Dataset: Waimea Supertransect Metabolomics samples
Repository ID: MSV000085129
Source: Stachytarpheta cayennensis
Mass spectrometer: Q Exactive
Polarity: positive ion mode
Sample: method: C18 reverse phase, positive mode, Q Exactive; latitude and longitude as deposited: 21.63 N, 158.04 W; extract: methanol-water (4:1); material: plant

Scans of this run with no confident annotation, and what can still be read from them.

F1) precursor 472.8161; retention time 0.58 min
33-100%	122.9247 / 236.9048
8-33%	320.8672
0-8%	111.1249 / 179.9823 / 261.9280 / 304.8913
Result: Likely inorganic or metal-containing ion.

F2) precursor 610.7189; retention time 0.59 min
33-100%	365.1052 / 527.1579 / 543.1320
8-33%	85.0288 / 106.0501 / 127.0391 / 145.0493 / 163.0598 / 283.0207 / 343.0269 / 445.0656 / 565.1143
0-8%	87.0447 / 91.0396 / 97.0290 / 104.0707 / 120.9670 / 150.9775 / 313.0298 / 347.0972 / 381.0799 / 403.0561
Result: Low-mass fragments fit 127.0391 C6H7O3+, 106.0501 C3H8NO3+, 104.0707 C4H10NO2+, 85.0288 C4H5O2+. No formula scored well. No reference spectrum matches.

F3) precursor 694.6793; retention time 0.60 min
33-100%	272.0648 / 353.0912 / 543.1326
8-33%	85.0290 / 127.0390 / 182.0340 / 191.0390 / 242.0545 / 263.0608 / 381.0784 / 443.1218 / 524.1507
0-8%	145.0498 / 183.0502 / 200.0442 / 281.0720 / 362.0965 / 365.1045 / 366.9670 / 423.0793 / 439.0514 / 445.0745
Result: Low-mass fragments fit 145.0498 C6H9O4+, 127.0390 C6H7O3+, 85.0290 C4H5O2+. No formula scored well. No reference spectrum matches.

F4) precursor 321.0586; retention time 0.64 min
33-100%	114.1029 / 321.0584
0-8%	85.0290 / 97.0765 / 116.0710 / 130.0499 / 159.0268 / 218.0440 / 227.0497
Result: Low-mass fragments fit 114.1029 C5H12N3+, 97.0765 C5H9N2+. No formula scored well. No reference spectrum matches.

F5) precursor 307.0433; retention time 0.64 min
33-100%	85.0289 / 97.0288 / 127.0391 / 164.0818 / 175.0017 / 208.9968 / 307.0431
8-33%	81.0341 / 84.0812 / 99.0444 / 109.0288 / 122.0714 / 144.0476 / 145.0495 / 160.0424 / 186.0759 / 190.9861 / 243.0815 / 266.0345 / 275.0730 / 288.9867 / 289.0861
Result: Precursor loses C5H8O4 to 175.0017. Low-mass fragments fit 127.0391 C6H7O3+, 122.0714 C6H8N3+, 109.0288 C6H5O2+, 99.0444 C5H7O2+, 97.0288 C5H5O2+, 85.0289 C4H5O2+, 84.0812 C5H10N+, 81.0341 C5H5O+. Ranked ion formulas (unconfirmed): C8H12N4O7P+ (70% of fragment height). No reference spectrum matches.

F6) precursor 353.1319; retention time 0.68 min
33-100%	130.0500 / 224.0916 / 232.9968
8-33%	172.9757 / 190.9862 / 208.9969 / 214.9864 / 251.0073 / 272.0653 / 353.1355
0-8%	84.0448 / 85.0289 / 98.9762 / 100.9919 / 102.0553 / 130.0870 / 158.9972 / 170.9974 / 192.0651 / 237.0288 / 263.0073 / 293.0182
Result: Low-mass fragments fit 130.0500 C5H8NO3+, 102.0553 C4H8NO2+, 85.0289 C4H5O2+. No formula scored well. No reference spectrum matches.

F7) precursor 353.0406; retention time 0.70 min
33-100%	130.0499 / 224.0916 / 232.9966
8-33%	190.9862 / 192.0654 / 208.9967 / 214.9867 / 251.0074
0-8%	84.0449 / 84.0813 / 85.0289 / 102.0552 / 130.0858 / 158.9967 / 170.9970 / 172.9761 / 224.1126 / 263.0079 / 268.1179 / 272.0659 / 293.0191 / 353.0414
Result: Likely metal adduct ion. A better scan would help confirm this.

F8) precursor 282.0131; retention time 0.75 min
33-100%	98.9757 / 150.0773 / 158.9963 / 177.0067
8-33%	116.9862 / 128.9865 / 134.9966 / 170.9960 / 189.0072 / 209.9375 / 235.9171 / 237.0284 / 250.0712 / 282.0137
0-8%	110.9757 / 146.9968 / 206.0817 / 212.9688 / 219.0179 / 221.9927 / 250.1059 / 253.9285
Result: Likely calcium adduct ion: CaC6H12NO9+.

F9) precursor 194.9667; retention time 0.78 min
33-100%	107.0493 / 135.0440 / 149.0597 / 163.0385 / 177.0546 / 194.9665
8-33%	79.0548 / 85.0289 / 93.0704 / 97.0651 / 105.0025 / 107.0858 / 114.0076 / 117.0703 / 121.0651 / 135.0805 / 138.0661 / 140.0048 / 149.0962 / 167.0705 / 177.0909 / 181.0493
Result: No formula scored well. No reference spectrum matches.

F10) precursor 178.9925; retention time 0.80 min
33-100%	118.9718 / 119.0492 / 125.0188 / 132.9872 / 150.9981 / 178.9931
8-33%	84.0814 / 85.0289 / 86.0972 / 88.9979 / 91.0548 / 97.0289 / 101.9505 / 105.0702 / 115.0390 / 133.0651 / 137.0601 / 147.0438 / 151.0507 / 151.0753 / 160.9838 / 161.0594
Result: Precursor loses CO to 150.9981, CH2O2 to 132.9872, C2H4O2 to 118.9718. No formula scored well. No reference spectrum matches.

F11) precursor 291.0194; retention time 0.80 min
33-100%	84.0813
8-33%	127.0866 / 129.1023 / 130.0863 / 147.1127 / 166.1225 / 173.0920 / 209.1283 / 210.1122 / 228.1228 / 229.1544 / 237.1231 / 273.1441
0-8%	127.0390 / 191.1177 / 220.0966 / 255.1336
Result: Low-mass fragments fit 84.0813 C5H10N+. No formula scored well. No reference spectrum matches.

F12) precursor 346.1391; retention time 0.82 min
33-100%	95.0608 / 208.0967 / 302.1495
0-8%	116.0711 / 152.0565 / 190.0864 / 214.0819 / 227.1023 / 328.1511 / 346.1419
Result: Precursor loses CO2 to 302.1495. Ranked ion formulas (unconfirmed): C17H20N3O5+ (84% of fragment height). If right, neutral C17H19N3O5, [M+H]+. Assuming C17H20N3O5+: fragment formulas: 302.1495 C16H20N3O3+, 227.1023 C10H15N2O4+, 208.0967 C11H14NO3+, 152.0565 C4H10NO5+, 95.0608 C5H7N2+. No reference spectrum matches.

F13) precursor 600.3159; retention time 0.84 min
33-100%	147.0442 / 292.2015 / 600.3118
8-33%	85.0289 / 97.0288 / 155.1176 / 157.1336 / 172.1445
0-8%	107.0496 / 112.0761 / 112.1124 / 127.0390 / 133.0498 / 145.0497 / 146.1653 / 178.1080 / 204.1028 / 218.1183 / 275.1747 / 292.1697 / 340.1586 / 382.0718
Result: Low-mass fragments fit 172.1445 C8H18N3O+, 157.1336 C8H17N2O+, 146.1653 C7H20N3+, 145.0497 C6H9O4+, 133.0498 C5H9O4+, 127.0390 C6H7O3+, 112.1124 C7H14N+, 112.0761 C6H10NO+, 107.0496 C7H7O+, 97.0288 C5H5O2+, 85.0289 C4H5O2+. No formula scored well. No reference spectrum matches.

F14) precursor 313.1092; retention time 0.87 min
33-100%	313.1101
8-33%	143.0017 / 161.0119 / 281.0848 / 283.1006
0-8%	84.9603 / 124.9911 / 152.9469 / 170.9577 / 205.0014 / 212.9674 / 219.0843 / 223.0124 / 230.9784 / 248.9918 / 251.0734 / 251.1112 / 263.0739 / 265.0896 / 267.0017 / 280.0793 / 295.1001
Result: Likely calcium adduct ion: CaC9H25N2O5S+.

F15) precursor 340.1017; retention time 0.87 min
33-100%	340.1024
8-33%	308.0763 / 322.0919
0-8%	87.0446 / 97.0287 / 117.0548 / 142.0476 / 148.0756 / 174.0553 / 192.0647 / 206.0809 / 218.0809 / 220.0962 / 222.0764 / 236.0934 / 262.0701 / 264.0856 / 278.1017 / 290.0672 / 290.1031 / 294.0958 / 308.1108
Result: Precursor loses H2O to 322.0919, CH4O to 308.0763. Low-mass fragments fit 148.0756 C9H10NO+, 117.0548 C5H9O3+, 97.0287 C5H5O2+. No formula scored well. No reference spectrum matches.

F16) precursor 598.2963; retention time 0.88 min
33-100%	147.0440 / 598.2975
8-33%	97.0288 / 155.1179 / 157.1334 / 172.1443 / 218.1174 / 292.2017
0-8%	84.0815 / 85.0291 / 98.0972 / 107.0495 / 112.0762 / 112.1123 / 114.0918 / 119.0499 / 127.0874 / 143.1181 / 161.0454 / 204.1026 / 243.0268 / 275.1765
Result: Low-mass fragments fit 172.1443 C8H18N3O+, 155.1179 C8H15N2O+, 143.1181 C7H15N2O+, 114.0918 C6H12NO+, 112.1123 C7H14N+, 112.0762 C6H10NO+, 107.0495 C7H7O+, 97.0288 C5H5O2+, 85.0291 C4H5O2+. Ranked ion formulas (unconfirmed): C28H44N3O11+ (97% of fragment height). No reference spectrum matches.

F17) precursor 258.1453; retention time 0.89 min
33-100%	129.1024 [C6H13N2O+]
8-33%	84.0450 [C4H6NO+] / 84.0813 [C5H10N+]
0-8%	112.0509 [C4H6N3O+] / 130.0501 [C5H8NO3+] / 174.9924 / 195.1134 / 226.0717 / 240.1343 / 258.1453 [C11H20N3O4+ (precursor)]
Result: Ion C11H20N3O4+, likely [M+H]+ of C11H19N3O4; structure open. Likely class: Carboxylic acids and derivatives.
Possible structures (probability): NC(CCC(=O)NC1CCCCNC1=O)C(=O)O as [M+H]+ (in silico): 0.15; gamma-Glutamyllysine, NCCCCC(NC(=O)CCC(N)C(=O)O)C(=O)O as [M+H-H2O]+: 0.04; 4-amino-5-oxo-5-[(2-oxoazepan-3-yl)amino]pentanoic acid, NC(CCC(=O)O)C(=O)NC1CCCCNC1=O as [M+H]+: 0.03; not listed: 0.78

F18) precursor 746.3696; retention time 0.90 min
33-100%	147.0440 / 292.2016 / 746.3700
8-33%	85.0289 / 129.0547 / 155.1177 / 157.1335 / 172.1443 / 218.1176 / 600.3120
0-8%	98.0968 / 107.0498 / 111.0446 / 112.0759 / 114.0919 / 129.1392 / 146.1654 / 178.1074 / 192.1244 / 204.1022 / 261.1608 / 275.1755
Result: Precursor loses C6H10O4 to 600.3120. Low-mass fragments fit 172.1443 C8H18N3O+, 157.1335 C8H17N2O+, 129.0547 C6H9O3+, 114.0919 C6H12NO+, 112.0759 C6H10NO+, 107.0498 C7H7O+, 85.0289 C4H5O2+. Ranked ion formulas (unconfirmed): C34H56N3O15+ (100% of fragment height). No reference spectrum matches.

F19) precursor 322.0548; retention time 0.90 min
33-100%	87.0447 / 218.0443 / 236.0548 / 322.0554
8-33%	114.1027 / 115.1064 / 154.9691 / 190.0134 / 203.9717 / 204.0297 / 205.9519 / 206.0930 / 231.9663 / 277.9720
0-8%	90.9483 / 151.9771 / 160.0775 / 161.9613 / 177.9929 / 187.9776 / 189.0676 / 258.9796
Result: Precursor loses C3H2O3 to 236.0548, C5H8O4 to 190.0134. Low-mass fragments fit 114.1027 C5H12N3+, 87.0447 C4H7O2+. No formula scored well. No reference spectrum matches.

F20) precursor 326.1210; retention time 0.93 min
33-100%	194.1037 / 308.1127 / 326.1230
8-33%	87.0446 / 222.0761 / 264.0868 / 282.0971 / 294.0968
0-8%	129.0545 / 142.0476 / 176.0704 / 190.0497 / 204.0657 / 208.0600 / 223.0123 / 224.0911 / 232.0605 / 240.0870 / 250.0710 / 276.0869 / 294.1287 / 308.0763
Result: Precursor loses CH4O to 294.0968. Low-mass fragments fit 87.0446 C4H7O2+. No formula scored well. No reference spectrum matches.

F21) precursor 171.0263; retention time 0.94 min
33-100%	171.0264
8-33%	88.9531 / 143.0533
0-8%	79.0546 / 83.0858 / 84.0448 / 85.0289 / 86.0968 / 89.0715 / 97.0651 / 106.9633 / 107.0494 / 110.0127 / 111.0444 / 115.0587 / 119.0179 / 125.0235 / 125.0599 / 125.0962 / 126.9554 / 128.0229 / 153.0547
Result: Low-mass fragments fit 85.0289 C4H5O2+. No formula scored well. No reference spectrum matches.

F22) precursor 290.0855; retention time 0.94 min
33-100%	174.0386 [C5H5N5NaO+]
8-33%	173.1285 / 290.0869 [C10H13N5NaO4+ (precursor)]
0-8%	86.0969 / 143.0017 / 143.1178 / 161.0122 / 187.1440 / 201.1246 / 205.0017
Result: [M+Na]+ of C10H13N5O4; probably Adenosine, Nc1ncnc2c1ncn2C1OC(CO)C(O)C1O or a near isomer. This ion alone may not settle the call.
